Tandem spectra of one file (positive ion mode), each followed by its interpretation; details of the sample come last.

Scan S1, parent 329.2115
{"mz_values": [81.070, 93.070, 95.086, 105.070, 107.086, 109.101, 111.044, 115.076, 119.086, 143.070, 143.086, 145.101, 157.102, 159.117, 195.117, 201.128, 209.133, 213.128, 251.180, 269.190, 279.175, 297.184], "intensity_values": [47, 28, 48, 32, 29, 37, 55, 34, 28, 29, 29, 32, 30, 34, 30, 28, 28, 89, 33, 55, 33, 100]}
Precursor loses C2H4O2 to 269.190. Fragments with one fitting formula: 159.117 C12H15+, 157.102 C12H13+, 145.101 C11H13+, 143.086 C11H11+, 143.070 C7H11O3+, 119.086 C9H11+, 115.076 C6H11O2+, 111.044 C6H7O2+, 109.101 C8H13+, 107.086 C8H11+, 105.070 C8H9+, 95.086 C7H11+, 93.070 C7H9+, 81.070 C6H9+. It comes off at 634 s.

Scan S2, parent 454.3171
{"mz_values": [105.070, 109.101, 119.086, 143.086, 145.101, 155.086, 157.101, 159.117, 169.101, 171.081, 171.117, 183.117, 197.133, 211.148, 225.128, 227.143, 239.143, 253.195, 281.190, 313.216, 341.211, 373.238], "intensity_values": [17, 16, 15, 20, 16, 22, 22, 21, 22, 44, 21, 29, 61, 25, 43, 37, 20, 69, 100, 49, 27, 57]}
Ion C25H44NO6+, likely [M+NH4]+ of C25H40O6; structure open. Confidence 0.96. It comes off at 637 s.
Ranked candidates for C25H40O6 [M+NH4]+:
- COC1CC2(OC)OC(OC)C3C(OC(C)=O)CC(C(C)=CCC=C(C)C)C3C2C1C, p=12%
- not listed, p=88%
Peak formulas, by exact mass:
- 373.238: C23H33O4+ (loss of C2H11NO2)
- 341.211: C22H29O3+ (loss of C3H15NO3)
- 239.143: C17H19O+
- 227.143: C16H19O+
- 225.128: C16H17O+
- 211.148: C16H19+
- 197.133: C15H17+
- 183.117: C14H15+
- 171.117: C13H15+
- 171.081: C12H11O+
- 169.101: C13H13+
- 159.117: C12H15+
- 157.101: C12H13+
- 155.086: C12H11+
- 145.101: C11H13+
- 143.086: C11H11+
- 119.086: C9H11+
- 109.101: C8H13+
- 105.070: C8H9+

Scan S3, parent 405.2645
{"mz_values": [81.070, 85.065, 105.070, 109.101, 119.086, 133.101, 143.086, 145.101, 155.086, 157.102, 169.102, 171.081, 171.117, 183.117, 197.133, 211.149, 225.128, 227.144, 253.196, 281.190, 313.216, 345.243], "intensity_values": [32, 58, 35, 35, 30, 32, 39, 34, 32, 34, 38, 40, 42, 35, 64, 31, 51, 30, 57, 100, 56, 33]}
Ion formula C24H37O5+; adduct and structure open. Confidence 0.99. It comes off at 638 s.
Peak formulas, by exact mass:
- 345.243: C22H33O3+ (loss of C2H4O2)
- 313.216: C21H29O2+ (loss of C3H8O3)
- 253.196: C19H25+ (loss of C5H12O5)
- 227.144: C16H19O+ (loss of C8H18O4)
- 211.149: C16H19+ (loss of C8H18O5)
- 197.133: C15H17+
- 183.117: C14H15+
- 171.117: C13H15+
- 171.081: C12H11O+
- 169.102: C13H13+
- 157.102: C12H13+
- 155.086: C12H11+
- 145.101: C11H13+
- 143.086: C11H11+
- 133.101: C10H13+
- 119.086: C9H11+
- 109.101: C8H13+
- 105.070: C8H9+
- 85.065: C5H9O+
- 81.070: C6H9+

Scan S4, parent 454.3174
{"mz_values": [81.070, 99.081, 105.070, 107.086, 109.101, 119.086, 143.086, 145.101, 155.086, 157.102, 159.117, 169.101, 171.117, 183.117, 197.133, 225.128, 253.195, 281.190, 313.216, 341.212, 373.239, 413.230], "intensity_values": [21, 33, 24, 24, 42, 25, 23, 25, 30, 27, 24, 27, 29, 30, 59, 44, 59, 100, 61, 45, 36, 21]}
Ion C25H44NO6+, likely [M+NH4]+ of C25H40O6; structure open. Confidence 0.98. It comes off at 642 s.
Ranked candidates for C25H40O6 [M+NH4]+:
- COC1CC2(OC)OC(OC)C3C(OC(C)=O)CC(C(C)=CCC=C(C)C)C3C2C1C, p=12%
- not listed, p=88%
Peak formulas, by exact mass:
- 373.239: C23H33O4+ (loss of C2H11NO2)
- 341.212: C22H29O3+ (loss of C3H15NO3)
- 225.128: C16H17O+
- 197.133: C15H17+
- 183.117: C14H15+
- 171.117: C13H15+
- 169.101: C13H13+
- 159.117: C12H15+
- 157.102: C12H13+
- 155.086: C12H11+
- 145.101: C11H13+
- 143.086: C11H11+
- 119.086: C9H11+
- 109.101: C8H13+
- 107.086: C8H11+
- 105.070: C8H9+
- 99.081: C6H11O+
- 81.070: C6H9+

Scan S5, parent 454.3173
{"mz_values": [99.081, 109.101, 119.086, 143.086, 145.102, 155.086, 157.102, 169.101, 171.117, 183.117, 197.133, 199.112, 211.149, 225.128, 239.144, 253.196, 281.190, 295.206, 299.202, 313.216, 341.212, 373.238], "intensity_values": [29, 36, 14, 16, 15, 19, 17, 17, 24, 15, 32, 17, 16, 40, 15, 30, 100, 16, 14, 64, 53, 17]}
Ion C25H44NO6+, likely [M+NH4]+ of C25H40O6; structure open. Confidence 0.98. It comes off at 649 s.
Ranked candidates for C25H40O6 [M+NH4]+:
- COC1CC2(OC)OC(OC)C3C(OC(C)=O)CC(C(C)=CCC=C(C)C)C3C2C1C, p=12%
- not listed, p=88%
Peak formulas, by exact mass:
- 373.238: C23H33O4+ (loss of C2H11NO2)
- 341.212: C22H29O3+ (loss of C3H15NO3)
- 239.144: C17H19O+
- 225.128: C16H17O+
- 211.149: C16H19+
- 199.112: C14H15O+
- 197.133: C15H17+
- 183.117: C14H15+
- 171.117: C13H15+
- 169.101: C13H13+
- 157.102: C12H13+
- 155.086: C12H11+
- 145.102: C11H13+
- 143.086: C11H11+
- 119.086: C9H11+
- 109.101: C8H13+
- 99.081: C6H11O+

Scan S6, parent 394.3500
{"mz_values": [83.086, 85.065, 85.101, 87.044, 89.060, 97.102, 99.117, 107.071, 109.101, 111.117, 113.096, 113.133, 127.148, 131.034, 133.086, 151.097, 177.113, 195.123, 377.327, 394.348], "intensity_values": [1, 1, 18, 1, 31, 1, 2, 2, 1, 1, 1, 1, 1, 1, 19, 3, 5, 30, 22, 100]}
Fragments with one fitting formula: 133.086 C6H13O3+, 107.071 C4H11O3+, 99.117 C7H15+, 89.060 C4H9O2+, 85.101 C6H13+. It comes off at 650 s.

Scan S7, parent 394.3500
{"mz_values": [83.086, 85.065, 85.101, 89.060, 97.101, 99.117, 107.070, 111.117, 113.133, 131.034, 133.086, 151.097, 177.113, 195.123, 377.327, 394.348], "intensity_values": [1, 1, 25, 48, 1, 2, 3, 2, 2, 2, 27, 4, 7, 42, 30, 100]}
Fragments with one fitting formula: 133.086 C6H13O3+, 107.070 C4H11O3+, 89.060 C4H9O2+, 85.101 C6H13+. It comes off at 650 s.

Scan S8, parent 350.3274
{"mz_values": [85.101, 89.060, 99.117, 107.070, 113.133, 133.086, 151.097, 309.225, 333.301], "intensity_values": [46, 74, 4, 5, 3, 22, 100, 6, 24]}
Tentatively 2-[2-(2-tridecoxyethoxy)ethoxy]ethanol, CCCCCCCCCCCCCOCCOCCOCCO or a related isomer (C19H40O4, [M+NH4]+). Class: Organooxygen compounds. Confidence 0.57. It comes off at 653 s.
Ranked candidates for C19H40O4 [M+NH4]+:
- 2-[2-(2-tridecoxyethoxy)ethoxy]ethanol, CCCCCCCCCCCCCOCCOCCOCCO, p=57%
- not listed, p=43%
Peak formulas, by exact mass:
- 333.301: C19H41O4+ (loss of NH3)
- 151.097: C6H15O4+ (loss of C13H29N)
- 107.070: C4H11O3+
- 99.117: C7H15+
- 85.101: C6H13+

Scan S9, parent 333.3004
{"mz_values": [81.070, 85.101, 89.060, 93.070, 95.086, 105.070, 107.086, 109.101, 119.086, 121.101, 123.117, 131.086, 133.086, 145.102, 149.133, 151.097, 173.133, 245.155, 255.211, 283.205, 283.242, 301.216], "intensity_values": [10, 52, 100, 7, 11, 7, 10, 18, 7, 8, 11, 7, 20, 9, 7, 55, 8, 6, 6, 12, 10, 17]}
Tentatively 2-[2-(2-tridecoxyethoxy)ethoxy]ethanol, CCCCCCCCCCCCCOCCOCCOCCO or a related isomer (C19H40O4, [M+H]+). Class: Organooxygen compounds. Confidence 0.51. It comes off at 653 s.
Ranked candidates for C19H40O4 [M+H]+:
- 2-[2-(2-tridecoxyethoxy)ethoxy]ethanol, CCCCCCCCCCCCCOCCOCCOCCO, p=18%
- not listed, p=82%
Peak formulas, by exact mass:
- 151.097: C6H15O4+ (loss of C13H26)
- 149.133: C11H17+ (loss of C8H24O4)
- 123.117: C9H15+
- 121.101: C9H13+
- 119.086: C9H11+
- 109.101: C8H13+
- 107.086: C8H11+
- 105.070: C8H9+
- 95.086: C7H11+
- 93.070: C7H9+
- 85.101: C6H13+
- 81.070: C6H9+

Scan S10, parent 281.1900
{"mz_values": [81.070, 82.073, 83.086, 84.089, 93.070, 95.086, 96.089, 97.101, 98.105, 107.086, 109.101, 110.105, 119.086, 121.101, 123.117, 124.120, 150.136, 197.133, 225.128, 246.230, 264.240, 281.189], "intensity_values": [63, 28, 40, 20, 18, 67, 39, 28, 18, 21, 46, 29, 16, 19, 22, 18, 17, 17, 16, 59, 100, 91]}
Ion formula C20H25O+; adduct and structure open. This scan alone may not settle the call. Confidence 0.91. It comes off at 655 s.
Peak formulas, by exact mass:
- 281.189: C20H25O+ (precursor)
- 225.128: C16H17O+ (loss of C4H8)
- 197.133: C15H17+ (loss of C5H8O)
- 123.117: C9H15+ (loss of C11H10O)
- 121.101: C9H13+ (loss of C11H12O)
- 119.086: C9H11+ (loss of C11H14O)
- 109.101: C8H13+ (loss of C12H12O)
- 107.086: C8H11+ (loss of C12H14O)
- 97.101: C7H13+ (loss of C13H12O)
- 95.086: C7H11+ (loss of C13H14O)
- 93.070: C7H9+ (loss of C13H16O)
- 83.086: C6H11+ (loss of C14H14O)
- 81.070: C6H9+

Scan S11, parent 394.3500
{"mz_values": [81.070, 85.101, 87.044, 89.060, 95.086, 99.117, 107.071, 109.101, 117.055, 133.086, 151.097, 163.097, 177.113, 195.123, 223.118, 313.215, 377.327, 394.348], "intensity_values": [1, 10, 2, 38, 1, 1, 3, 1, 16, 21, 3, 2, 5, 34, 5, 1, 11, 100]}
Fragments with one fitting formula: 133.086 C6H13O3+, 117.055 C5H9O3+, 107.071 C4H11O3+, 89.060 C4H9O2+, 85.101 C6H13+. It comes off at 657 s.

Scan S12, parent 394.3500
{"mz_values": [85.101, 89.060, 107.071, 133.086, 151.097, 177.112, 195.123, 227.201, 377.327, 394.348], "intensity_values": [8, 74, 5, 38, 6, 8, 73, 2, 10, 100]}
Fragments with one fitting formula: 151.097 C6H15O4+, 133.086 C6H13O3+, 107.071 C4H11O3+, 89.060 C4H9O2+, 85.101 C6H13+. It comes off at 664 s.

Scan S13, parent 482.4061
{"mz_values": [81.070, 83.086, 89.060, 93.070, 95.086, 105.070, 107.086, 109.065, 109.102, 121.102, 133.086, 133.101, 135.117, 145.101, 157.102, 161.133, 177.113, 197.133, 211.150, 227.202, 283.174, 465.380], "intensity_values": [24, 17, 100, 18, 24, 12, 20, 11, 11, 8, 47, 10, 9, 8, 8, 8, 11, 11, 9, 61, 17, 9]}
Ion C25H56NO7+, likely [M+NH4]+ of C25H52O7; structure open. Class: Organooxygen compounds. This scan alone may not settle the call. Confidence 0.93. It comes off at 668 s.
Ranked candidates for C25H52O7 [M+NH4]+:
- CCCCCCCCCCCCCOCCOCCOCCOCCOCCOCCO, p=30%
- CC(C)CCCCCCCCCCOCCOCCOCCOCCOCCOCCO, p=11%
- not listed, p=59%
Peak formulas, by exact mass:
- 465.380: C25H53O7+ (loss of NH3)
- 283.174: C12H27O7+ (loss of C13H29N)
- 227.202: C14H27O2+
- 211.150: C16H19+
- 197.133: C15H17+
- 161.133: C12H17+
- 157.102: C12H13+
- 145.101: C11H13+
- 135.117: C10H15+
- 133.101: C10H13+
- 121.102: C9H13+
- 109.102: C8H13+
- 109.065: C7H9O+
- 107.086: C8H11+
- 105.070: C8H9+
- 95.086: C7H11+
- 93.070: C7H9+
- 83.086: C6H11+
- 81.070: C6H9+

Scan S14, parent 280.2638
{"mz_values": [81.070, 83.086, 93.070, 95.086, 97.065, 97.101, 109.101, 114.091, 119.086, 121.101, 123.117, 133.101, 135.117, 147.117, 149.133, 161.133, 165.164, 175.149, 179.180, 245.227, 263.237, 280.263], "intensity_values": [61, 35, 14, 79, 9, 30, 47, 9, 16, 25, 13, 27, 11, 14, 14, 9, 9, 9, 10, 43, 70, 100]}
Likely the lipid FA 18:2 amide (C18H33NO, [M+H]+). Confidence 0.78. It comes off at 669 s.
Peak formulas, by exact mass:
- 280.263: C18H34NO+ (precursor)
- 263.237: C18H31O+ (loss of NH3)
- 245.227: C18H29+ (loss of H2O + NH3)
- 179.180: C13H23+ (loss of C5H11NO)
- 165.164: C12H21+ (loss of C6H13NO)
- 149.133: C11H17+ (loss of C7H17NO)
- 147.117: C11H15+ (loss of C7H19NO)
- 135.117: C10H15+ (loss of C8H19NO)
- 133.101: C10H13+ (loss of C8H21NO)
- 123.117: C9H15+ (loss of C9H19NO)
- 121.101: C9H13+ (loss of C9H21NO)
- 119.086: C9H11+ (loss of C9H23NO)
- 114.091: C6H12NO+ (loss of C12H22)
- 109.101: C8H13+ (loss of C10H21NO)
- 97.101: C7H13+ (loss of C11H21NO)
- 97.065: C6H9O+ (loss of C12H25N)
- 95.086: C7H11+ (loss of C11H23NO)
- 93.070: C7H9+ (loss of C11H25NO)
- 83.086: C6H11+ (loss of C12H23NO)
- 81.070: C6H9+ (loss of C12H25NO)

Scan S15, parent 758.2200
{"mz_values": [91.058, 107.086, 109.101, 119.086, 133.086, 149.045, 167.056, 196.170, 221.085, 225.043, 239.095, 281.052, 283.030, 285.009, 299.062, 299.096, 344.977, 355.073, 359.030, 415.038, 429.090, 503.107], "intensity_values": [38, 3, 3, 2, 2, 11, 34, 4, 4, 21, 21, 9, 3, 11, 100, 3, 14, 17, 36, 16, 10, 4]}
Reads as siloxane background ion. Confidence 0.95. It comes off at 674 s.

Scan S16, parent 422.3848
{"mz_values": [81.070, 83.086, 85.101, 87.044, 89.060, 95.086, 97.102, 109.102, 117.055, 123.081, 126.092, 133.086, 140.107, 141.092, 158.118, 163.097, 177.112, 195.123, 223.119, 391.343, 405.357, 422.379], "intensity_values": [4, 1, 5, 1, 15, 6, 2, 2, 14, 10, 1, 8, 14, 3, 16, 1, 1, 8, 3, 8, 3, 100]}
Precursor loses NH3 to 405.357, CH5N to 391.343. Fragments with one fitting formula: 158.118 C8H16NO2+, 141.092 C8H13O2+, 140.107 C8H14NO+, 126.092 C7H12NO+, 123.081 C8H11O+, 117.055 C5H9O3+, 109.102 C8H13+, 97.102 C7H13+, 95.086 C7H11+, 89.060 C4H9O2+, 87.044 C4H7O2+, 85.101 C6H13+, 83.086 C6H11+, 81.070 C6H9+. It comes off at 681 s.

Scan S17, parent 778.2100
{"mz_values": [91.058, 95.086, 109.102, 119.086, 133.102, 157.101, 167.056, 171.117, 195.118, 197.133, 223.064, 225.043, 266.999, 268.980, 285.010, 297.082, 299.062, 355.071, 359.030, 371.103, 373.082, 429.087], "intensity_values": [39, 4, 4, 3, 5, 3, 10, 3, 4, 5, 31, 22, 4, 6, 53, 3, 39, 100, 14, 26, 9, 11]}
Reads as siloxane background ion. Confidence 0.95. It comes off at 688 s.

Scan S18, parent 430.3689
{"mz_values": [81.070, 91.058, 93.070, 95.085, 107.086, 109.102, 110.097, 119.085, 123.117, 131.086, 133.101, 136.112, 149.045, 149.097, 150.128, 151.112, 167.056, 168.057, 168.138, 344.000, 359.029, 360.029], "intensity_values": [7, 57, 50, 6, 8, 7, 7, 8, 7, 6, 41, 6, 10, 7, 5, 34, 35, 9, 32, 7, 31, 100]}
Ion formula C28H48NO2+; adduct and structure open. This scan alone may not settle the call. It comes off at 690 s.

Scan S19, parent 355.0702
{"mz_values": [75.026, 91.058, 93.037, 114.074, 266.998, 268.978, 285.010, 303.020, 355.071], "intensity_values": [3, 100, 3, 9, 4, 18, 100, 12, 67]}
Reads as siloxane background ion. Confidence 0.95. It comes off at 690 s.

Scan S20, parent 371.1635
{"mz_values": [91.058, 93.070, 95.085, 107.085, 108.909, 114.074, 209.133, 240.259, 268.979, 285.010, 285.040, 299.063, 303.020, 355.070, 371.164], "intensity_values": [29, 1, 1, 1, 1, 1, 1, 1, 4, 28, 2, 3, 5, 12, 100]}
Reads as siloxane background ion. Confidence 0.95. It comes off at 699 s.

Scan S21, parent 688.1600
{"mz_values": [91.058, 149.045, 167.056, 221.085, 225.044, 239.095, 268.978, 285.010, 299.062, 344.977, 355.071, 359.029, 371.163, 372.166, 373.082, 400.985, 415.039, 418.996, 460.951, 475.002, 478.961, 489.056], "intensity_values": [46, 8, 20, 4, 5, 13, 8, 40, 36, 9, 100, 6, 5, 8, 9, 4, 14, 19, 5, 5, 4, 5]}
Reads as siloxane background ion. Confidence 0.95. It comes off at 701 s.

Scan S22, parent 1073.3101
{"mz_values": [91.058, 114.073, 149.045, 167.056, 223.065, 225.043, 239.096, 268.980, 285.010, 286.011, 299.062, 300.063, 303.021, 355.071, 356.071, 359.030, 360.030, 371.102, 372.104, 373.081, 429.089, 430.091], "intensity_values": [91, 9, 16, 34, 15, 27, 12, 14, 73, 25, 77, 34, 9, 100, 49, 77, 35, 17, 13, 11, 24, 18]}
Reads as siloxane background ion. Confidence 0.95. It comes off at 706 s.

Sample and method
Source given for the study: environmental samples
Mass spectrometer: Q Exactive
Study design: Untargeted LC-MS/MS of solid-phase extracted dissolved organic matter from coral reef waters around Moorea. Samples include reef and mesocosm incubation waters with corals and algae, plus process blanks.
Sample: setting: coral reef, Moorea; material: reef seawater dissolved organic matter (PPL extract); extract: solid-phase extraction (PPL)
Title: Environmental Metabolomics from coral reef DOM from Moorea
